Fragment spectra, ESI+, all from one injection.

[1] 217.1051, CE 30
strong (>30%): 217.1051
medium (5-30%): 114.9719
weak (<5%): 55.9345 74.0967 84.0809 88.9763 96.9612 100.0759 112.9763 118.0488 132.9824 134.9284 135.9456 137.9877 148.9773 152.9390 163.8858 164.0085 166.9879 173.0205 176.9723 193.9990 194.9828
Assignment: Low-mass fragments fit 100.0759 C5H10NO+, 84.0809 C5H10N+, 74.0967 C4H12N+. No confident formula. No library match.

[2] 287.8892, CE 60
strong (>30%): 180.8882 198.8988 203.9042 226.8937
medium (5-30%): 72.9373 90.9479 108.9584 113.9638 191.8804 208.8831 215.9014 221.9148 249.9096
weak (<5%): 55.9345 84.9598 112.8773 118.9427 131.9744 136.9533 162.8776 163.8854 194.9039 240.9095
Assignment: Reads as inorganic or metal-containing ion.

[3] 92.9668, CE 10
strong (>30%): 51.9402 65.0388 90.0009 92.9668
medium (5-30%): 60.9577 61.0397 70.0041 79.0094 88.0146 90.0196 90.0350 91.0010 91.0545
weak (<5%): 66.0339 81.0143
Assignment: Reads as inorganic or metal-containing ion. A better scan would help confirm this.

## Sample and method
Organism listed for the study: Homo sapiens
Title: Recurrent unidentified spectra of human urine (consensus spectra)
